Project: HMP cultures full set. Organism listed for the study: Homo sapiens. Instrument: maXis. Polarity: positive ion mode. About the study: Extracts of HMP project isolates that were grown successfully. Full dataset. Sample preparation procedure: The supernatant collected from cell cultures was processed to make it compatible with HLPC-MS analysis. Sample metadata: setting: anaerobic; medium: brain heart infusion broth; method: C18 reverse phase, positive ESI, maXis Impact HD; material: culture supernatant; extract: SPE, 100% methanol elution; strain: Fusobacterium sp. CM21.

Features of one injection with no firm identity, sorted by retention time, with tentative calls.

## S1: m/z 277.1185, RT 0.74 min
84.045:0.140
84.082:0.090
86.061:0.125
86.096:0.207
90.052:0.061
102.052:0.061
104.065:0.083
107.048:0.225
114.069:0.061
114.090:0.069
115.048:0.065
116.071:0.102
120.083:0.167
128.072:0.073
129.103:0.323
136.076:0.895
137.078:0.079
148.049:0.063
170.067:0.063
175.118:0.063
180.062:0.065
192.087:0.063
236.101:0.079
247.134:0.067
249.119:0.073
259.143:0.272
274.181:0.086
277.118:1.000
Likely formula C14H16N2O4 ([M+H]+, ion C14H17N2O4+). Likely class: Carboxylic acids and derivatives. Confidence 0.83.
Peak assignments: 84.045 C4H6NO+ | 84.082 C5H10N+ | 86.061 C4H8NO+ | 86.096 C5H12N+ | 107.048 C7H7O+ | 114.090 C6H12NO+ | 116.071 C5H10NO2+ | 129.103 C6H13N2O+ | 136.076 C8H10NO+ | 277.118 precursor

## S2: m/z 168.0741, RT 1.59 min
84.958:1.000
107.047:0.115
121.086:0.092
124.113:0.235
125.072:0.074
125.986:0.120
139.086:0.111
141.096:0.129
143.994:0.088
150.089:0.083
Unassigned.

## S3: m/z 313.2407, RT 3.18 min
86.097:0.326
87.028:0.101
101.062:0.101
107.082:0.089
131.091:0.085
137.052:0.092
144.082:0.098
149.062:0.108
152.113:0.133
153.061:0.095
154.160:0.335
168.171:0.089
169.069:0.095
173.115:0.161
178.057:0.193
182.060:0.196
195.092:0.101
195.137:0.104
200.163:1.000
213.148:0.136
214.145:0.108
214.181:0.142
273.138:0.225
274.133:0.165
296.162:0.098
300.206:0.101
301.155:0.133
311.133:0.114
Low-mass fragments fit 86.097 C5H12N+. Possible markers: 86.097 (leucine or isoleucine immonium).

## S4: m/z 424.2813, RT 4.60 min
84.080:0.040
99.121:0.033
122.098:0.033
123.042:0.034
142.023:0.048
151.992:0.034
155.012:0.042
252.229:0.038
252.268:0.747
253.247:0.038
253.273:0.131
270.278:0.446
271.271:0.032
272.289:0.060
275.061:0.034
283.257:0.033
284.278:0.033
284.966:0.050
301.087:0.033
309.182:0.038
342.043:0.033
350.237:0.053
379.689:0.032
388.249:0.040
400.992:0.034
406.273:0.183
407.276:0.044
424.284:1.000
A weak lead: LPE O-15:1, C20H42NO6P, [M+H]+. This scan alone may not settle the call. Confidence 0.68.
Peak assignments: 84.080 C5H10N+ | 252.268 C17H34N+ | 270.278 C17H36NO+ | 309.182 C14H30O5P+ | 406.273 C20H41NO5P+ loss of H2O | 424.284 precursor

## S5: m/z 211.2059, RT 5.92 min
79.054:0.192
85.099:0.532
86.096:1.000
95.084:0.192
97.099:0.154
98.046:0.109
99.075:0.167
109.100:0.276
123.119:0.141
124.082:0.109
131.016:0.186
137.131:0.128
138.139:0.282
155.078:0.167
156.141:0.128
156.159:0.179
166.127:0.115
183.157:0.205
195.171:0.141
Not annotated.
